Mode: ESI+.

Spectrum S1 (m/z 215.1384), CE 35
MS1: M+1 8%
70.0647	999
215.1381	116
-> Tentative composition C10H19N2O3+. Likely class: Carboxylic acids and derivatives. RT = 7.5 min.
Structure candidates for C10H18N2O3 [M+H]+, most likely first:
H-Pro-Val-OH, CC(C)C(NC(=O)C1CCCN1)C(=O)O (14%)
something else (86%)
Peak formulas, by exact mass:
215.1381: C10H19N2O3+ (precursor)
70.0647: C4H8N+ (C6H11NO3 lost)

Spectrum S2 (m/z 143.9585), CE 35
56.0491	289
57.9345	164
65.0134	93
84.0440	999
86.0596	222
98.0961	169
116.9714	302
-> Reads as inorganic or metal-containing ion. This scan alone may not settle the call. RT = 7.6 min

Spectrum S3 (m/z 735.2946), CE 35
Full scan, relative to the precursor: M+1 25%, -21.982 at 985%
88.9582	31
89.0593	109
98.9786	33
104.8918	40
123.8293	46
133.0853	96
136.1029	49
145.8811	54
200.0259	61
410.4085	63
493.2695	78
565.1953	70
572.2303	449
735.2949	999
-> No formula scored well. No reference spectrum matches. RT = 7.6 min

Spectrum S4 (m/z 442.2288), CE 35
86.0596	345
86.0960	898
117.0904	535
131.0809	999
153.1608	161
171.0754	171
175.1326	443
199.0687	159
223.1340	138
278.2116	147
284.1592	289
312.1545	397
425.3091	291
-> No formula scored well. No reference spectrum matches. The spectrum may be mixed. RT = 7.6 min

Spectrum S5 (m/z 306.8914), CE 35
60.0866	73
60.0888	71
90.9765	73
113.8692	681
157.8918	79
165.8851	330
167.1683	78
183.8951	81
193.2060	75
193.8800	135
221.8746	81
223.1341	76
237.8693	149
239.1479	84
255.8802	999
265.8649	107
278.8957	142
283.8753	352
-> Reads as inorganic or metal-containing ion. RT = 7.6 min

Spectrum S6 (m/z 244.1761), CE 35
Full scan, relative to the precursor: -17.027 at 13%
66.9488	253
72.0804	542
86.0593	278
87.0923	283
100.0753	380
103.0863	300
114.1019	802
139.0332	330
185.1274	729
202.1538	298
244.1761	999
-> Tentative composition C10H22N5O2+. RT = 7.6 min.
Structure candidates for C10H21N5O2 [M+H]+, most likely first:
N=C(N)NCCCCNC(=O)CCCC(N)=O (in silico) (14%)
something else (86%)
Peak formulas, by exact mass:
244.1761: C10H22N5O2+ (precursor)
202.1538: C9H20N3O2+ (CH2N2 lost)
185.1274: C9H17N2O2+ (CH5N3 lost)
114.1019: C5H12N3+ (C5H10N2O2 lost)
103.0863: C4H11N2O+ (C6H11N3O lost)
100.0753: C5H10NO+ (C5H12N4O lost)
86.0593: C4H8NO+ (C6H14N4O lost)
72.0804: C4H10N+ (C6H12N4O2 lost)

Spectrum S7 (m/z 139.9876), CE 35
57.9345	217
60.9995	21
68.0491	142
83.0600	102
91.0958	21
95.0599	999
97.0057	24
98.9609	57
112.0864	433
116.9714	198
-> Reads as inorganic or metal-containing ion. This scan alone may not settle the call. The spectrum may be mixed. RT = 7.6 min

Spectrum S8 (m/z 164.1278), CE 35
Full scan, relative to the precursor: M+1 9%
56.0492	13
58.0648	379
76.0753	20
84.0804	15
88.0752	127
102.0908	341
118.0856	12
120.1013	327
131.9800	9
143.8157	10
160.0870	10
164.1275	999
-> [M]+ of C7H18NO3, probably tris(2-hydroxyethyl)-methylazanium, C[N+](CCO)(CCO)CCO. Likely class: Organonitrogen compounds. RT = 7.6 min.
Structure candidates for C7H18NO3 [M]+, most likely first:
tris(2-hydroxyethyl)-methylazanium, C[N+](CCO)(CCO)CCO (75%)
something else (25%)
Peak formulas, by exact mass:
164.1275: C7H18NO3+ (precursor)
120.1013: C5H14NO2+ (C2H4O lost)
102.0908: C5H12NO+ (C2H6O2 lost)
88.0752: C4H10NO+ (C3H8O2 lost)
76.0753: C3H10NO+ (C4H8O2 lost)
58.0648: C3H8N+ (C4H10O3 lost)

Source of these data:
Sample origin: Homo sapiens
Mass spectrometer: Obitrap ID-X Tribrid
Run details: decomposition stage: Fresh; time: 2-10 days (fresh, pre-placement); material: tibial bone; method: HILIC, positive ESI, metabolomics; clinical group: deceased body donor
Study: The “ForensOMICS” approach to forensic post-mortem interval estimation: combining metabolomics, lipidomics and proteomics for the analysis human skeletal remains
